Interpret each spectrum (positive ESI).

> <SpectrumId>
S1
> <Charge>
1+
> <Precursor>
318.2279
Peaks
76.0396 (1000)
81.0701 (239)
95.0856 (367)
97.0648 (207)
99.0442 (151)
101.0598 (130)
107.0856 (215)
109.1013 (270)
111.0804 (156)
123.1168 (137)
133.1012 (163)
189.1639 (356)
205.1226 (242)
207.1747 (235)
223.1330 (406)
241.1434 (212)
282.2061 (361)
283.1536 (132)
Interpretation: Neutral losses: 2 H2O to 282.2061. Ion C16H32NO5+, likely [M+H]+ of C16H31NO5; structure open. (p = 0.86). Observed at 2.9 min.

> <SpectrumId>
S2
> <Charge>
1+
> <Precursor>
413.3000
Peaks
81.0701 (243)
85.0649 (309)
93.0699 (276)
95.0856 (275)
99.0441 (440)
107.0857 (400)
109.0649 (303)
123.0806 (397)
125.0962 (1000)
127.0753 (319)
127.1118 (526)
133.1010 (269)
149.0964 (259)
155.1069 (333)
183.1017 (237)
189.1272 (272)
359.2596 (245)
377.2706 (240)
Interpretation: Fragments with one fitting formula: 155.1069 C9H15O2+, 109.0649 C7H9O+, 107.0857 C8H11+, 99.0441 C5H7O2+, 85.0649 C5H9O+. Formula candidates: C22H41N2O5+ (91% of fragment height). Observed at 3.2 min.

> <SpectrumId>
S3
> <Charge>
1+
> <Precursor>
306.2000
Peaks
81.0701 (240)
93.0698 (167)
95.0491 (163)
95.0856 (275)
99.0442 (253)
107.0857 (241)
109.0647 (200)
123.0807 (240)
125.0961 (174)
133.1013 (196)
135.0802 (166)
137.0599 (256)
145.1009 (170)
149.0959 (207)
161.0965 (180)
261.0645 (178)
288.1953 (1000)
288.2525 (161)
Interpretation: Fragments with one fitting formula: 145.1009 C11H13+, 107.0857 C8H11+, 99.0442 C5H7O2+, 95.0856 C7H11+, 81.0701 C6H9+. Observed at 3.2 min.

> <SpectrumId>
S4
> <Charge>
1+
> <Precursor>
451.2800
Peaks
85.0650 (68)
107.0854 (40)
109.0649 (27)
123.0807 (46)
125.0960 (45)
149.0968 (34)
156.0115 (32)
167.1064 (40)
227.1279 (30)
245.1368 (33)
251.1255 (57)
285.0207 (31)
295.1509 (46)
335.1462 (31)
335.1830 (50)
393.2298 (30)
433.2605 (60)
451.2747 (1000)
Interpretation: Fragments with one fitting formula: 149.0968 C10H13O+, 109.0649 C7H9O+, 107.0854 C8H11+, 85.0650 C5H9O+. Observed at 3.3 min.

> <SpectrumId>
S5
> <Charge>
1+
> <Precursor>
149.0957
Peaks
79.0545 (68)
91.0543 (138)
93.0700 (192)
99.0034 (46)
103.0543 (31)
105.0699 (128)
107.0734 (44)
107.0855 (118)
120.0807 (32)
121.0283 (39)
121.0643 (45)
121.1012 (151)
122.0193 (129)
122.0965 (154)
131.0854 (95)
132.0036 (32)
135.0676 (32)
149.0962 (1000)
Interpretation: Neutral losses: H2O to 131.0854, C2H4 to 121.0643, C2H2O to 107.0855, C2H6O to 103.0543. Fragments with one fitting formula: 131.0854 C10H11+, 107.0855 C8H11+, 105.0699 C8H9+, 93.0700 C7H9+, 91.0543 C7H7+. Observed at 3.3 min.

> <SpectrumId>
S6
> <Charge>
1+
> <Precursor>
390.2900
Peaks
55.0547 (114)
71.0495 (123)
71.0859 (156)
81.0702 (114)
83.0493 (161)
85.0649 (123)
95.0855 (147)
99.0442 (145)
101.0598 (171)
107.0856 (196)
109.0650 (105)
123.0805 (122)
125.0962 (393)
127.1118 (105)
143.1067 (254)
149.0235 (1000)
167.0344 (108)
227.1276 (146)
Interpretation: Fragments with one fitting formula: 107.0856 C8H11+, 99.0442 C5H7O2+, 95.0855 C7H11+, 83.0493 C5H7O+, 71.0859 C5H11+. Observed at 3.3 min.

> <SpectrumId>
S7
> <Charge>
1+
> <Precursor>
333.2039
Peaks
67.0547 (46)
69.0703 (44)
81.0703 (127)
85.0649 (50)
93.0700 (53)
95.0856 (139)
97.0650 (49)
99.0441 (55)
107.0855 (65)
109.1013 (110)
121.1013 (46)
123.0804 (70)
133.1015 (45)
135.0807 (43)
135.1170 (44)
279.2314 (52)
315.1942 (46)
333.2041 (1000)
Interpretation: Neutral losses: H2O to 315.1942. Fragments with one fitting formula: 109.1013 C8H13+, 107.0855 C8H11+, 99.0441 C5H7O2+, 95.0856 C7H11+, 81.0703 C6H9+. Formula candidates: C18H30NaO4+ (95% of fragment height). Observed at 3.6 min.

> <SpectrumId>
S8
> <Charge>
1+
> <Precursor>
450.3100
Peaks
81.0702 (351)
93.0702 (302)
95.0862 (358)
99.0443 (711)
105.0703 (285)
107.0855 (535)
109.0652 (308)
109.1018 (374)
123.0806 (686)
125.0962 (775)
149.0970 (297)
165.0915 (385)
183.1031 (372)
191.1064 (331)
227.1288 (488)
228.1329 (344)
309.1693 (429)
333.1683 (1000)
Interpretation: Fragments with one fitting formula: 109.1018 C8H13+, 107.0855 C8H11+, 99.0443 C5H7O2+, 95.0862 C7H11+, 81.0702 C6H9+. Observed at 3.8 min.

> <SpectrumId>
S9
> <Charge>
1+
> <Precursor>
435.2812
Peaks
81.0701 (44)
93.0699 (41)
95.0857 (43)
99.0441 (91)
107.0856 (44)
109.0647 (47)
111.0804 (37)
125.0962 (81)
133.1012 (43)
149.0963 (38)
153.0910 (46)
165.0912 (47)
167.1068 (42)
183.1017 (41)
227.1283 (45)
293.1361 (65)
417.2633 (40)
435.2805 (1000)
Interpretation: Fragments with one fitting formula: 149.0963 C10H13O+, 107.0856 C8H11+, 95.0857 C7H11+, 93.0699 C7H9+, 81.0701 C6H9+. Formula candidates: C19H39N4O7+ (95% of fragment height). Observed at 3.9 min.

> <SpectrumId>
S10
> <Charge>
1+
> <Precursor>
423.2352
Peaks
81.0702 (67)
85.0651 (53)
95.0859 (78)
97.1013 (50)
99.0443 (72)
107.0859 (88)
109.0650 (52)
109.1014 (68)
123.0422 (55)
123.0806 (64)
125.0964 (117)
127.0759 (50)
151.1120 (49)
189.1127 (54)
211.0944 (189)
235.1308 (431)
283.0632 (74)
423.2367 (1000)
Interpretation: Ion C21H36NaO7+, likely [M+Na]+ of C21H36O7; structure open. (p = 0.89). Observed at 4.0 min.

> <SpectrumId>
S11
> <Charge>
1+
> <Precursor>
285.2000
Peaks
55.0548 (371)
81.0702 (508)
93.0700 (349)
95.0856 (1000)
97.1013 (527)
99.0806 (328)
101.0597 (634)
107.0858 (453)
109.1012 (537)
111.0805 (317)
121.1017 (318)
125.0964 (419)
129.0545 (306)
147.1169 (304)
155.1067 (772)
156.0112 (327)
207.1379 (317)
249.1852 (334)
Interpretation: Fragments with one fitting formula: 109.1012 C8H13+, 107.0858 C8H11+, 97.1013 C7H13+, 95.0856 C7H11+, 81.0702 C6H9+. Observed at 4.1 min.

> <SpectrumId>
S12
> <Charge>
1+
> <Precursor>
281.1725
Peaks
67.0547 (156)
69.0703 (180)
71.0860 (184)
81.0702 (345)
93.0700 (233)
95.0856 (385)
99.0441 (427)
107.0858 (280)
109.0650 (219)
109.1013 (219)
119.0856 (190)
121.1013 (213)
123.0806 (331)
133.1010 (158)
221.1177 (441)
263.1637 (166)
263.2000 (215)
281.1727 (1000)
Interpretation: Ion C14H26NaO4+, likely [M+Na]+ of C14H26O4; structure open. A better scan would help confirm this. (p = 0.70). Observed at 4.2 min.
Structure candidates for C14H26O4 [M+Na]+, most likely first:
  Tetradecanedioic acid, O=C(O)CCCCCCCCCCCCC(=O)O, p=14%
  none of these, p=86%

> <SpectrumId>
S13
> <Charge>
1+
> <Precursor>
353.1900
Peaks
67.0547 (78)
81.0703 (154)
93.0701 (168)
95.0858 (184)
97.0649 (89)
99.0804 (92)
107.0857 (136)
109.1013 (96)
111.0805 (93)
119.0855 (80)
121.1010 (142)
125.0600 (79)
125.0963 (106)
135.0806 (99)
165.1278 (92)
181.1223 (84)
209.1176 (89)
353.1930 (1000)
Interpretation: Fragments with one fitting formula: 135.0806 C9H11O+, 107.0857 C8H11+, 95.0858 C7H11+, 93.0701 C7H9+, 81.0703 C6H9+. Formula candidates: C14H29N2O8+ (100% of fragment height). Observed at 4.4 min.

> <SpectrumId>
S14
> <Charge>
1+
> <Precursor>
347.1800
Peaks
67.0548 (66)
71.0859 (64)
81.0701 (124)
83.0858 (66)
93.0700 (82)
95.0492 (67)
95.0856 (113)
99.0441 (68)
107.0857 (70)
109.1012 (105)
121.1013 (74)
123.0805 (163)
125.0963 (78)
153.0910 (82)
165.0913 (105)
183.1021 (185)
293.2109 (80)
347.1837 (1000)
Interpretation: Formula candidates: C15H27N2O7+ (91% of fragment height); C17H32O3PS+ (91% of fragment height). If right, neutral C15H26N2O7, [M+H]+. If C15H27N2O7+: peaks explained: 183.1021 C10H15O3+, 81.0701 C6H9+. Observed at 4.5 min.

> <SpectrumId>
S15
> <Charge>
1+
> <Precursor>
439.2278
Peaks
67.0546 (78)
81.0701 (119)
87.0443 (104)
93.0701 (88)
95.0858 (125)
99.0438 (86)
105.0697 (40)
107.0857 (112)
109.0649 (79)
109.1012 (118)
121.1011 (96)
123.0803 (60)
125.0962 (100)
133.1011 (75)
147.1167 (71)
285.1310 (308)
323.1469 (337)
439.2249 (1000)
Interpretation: Fragments with one fitting formula: 109.1012 C8H13+, 107.0857 C8H11+, 95.0858 C7H11+, 87.0443 C4H7O2+, 81.0701 C6H9+. Formula candidates: C18H35N2O10+ (100% of fragment height). Observed at 4.6 min.

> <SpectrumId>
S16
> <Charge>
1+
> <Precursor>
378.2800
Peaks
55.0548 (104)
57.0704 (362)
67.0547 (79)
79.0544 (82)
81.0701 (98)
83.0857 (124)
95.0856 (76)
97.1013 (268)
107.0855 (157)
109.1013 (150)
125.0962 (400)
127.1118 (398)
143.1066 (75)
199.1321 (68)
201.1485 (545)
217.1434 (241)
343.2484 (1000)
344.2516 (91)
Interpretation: Fragments with one fitting formula: 109.1013 C8H13+, 107.0855 C8H11+, 97.1013 C7H13+, 83.0857 C6H11+, 57.0704 C4H9+. Observed at 5.0 min.

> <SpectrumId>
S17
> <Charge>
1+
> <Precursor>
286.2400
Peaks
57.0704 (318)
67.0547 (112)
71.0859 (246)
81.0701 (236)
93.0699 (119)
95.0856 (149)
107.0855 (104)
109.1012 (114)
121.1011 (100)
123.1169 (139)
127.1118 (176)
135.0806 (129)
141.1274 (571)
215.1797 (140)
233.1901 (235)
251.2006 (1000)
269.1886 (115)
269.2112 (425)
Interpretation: Fragments with one fitting formula: 81.0701 C6H9+, 71.0859 C5H11+, 67.0547 C5H7+, 57.0704 C4H9+. Observed at 5.2 min.

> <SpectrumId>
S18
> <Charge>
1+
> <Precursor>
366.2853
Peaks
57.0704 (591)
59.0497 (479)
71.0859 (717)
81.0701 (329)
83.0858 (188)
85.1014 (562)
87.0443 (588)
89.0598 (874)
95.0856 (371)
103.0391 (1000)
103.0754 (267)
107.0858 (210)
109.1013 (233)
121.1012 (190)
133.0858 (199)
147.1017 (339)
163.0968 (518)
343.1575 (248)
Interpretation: Main product ions: 103.0391 C4H7O3+, 89.0598 C4H9O2+, 87.0443 C4H7O2+, 85.1014 C6H13+, 71.0859 C5H11+, 57.0704 C4H9+. Tentatively 2-[2-[2-(2-decoxyethoxy)ethoxy]ethoxy]acetic acid, CCCCCCCCCCOCCOCCOCCOCC(=O)O or a related isomer (C18H36O6, [M+NH4]+). (p = 0.51). Observed at 5.3 min.
Structure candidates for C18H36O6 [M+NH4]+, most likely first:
  2-[2-[2-(2-decoxyethoxy)ethoxy]ethoxy]acetic acid, CCCCCCCCCCOCCOCCOCCOCC(=O)O, p=38%
  none of these, p=62%

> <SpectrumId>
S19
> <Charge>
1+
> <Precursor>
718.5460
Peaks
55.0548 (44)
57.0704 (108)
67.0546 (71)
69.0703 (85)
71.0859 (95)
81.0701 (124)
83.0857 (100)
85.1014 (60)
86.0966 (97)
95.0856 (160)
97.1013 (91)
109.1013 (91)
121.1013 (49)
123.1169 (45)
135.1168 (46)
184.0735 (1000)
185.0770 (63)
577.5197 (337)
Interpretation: Fragments with one fitting formula: 95.0856 C7H11+, 86.0966 C5H12N+, 83.0857 C6H11+, 81.0701 C6H9+, 57.0704 C4H9+. Observed at 5.4 min.

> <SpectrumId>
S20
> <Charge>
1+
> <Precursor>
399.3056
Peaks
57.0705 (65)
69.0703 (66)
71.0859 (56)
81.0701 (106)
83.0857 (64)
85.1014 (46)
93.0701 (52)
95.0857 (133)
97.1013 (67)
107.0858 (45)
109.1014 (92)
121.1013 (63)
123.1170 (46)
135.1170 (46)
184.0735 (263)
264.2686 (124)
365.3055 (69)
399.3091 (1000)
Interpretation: Fragments with one fitting formula: 109.1014 C8H13+, 97.1013 C7H13+, 95.0857 C7H11+, 81.0701 C6H9+, 69.0703 C5H9+. Observed at 5.6 min.

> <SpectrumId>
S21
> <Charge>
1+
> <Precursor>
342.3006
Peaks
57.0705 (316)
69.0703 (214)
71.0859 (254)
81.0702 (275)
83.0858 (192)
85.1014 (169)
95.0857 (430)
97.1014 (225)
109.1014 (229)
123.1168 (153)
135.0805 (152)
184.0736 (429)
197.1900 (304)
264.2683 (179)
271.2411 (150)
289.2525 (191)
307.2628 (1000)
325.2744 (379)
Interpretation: Neutral losses: NH3 to 325.2744, H2O + NH3 to 307.2628. Fragments with one fitting formula: 109.1014 C8H13+, 95.0857 C7H11+, 81.0702 C6H9+, 71.0859 C5H11+, 57.0705 C4H9+. Observed at 5.6 min.

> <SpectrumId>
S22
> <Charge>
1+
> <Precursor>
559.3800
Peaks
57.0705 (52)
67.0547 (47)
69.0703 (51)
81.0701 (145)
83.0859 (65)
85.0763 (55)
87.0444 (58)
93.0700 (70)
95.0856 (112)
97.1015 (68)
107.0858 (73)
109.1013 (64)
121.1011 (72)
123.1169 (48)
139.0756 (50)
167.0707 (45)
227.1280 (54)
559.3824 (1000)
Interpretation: Ion formula probably C28H56NaO9+. Another ion of the same compound would help confirm this. (p = 0.72). Observed at 5.7 min.

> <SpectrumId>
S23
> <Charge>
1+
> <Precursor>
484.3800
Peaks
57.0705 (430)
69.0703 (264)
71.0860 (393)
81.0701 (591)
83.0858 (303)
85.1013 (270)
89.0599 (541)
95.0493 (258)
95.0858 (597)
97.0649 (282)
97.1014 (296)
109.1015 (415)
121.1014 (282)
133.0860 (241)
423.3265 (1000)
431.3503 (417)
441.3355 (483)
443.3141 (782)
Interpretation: Fragments with one fitting formula: 109.1015 C8H13+, 95.0858 C7H11+, 89.0599 C4H9O2+, 81.0701 C6H9+, 57.0705 C4H9+. Observed at 5.7 min.

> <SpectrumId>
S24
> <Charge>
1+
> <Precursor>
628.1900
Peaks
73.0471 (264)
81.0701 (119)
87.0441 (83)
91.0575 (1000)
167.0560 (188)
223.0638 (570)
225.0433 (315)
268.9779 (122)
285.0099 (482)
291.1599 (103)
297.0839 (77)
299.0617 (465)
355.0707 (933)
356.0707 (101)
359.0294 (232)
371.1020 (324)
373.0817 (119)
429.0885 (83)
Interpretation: Reads as siloxane background ion. (p = 0.95). Observed at 6.3 min.

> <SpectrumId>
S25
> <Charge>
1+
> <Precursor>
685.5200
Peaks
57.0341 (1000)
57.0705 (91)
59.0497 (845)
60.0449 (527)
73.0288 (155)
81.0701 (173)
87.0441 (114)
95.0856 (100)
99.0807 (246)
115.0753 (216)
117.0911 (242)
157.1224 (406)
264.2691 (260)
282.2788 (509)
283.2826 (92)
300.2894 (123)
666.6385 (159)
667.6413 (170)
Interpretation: Fragments with one fitting formula: 117.0911 C6H13O2+, 99.0807 C6H11O+, 60.0449 C2H6NO+, 59.0497 C3H7O+, 57.0341 C3H5O+. Observed at 6.5 min.

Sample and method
Source: Homo sapiens
MS platform: Q Exactive
Preparation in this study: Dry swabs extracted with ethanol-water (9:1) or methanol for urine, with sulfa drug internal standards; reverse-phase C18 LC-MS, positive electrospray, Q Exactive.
Run details: material: nasal cavity; method: C18 positive ESI, Q Exactive; extract: ethanol-water (9:1); clinical group: healthy
Dataset: Amerindians UrbanizationGradient
MassIVE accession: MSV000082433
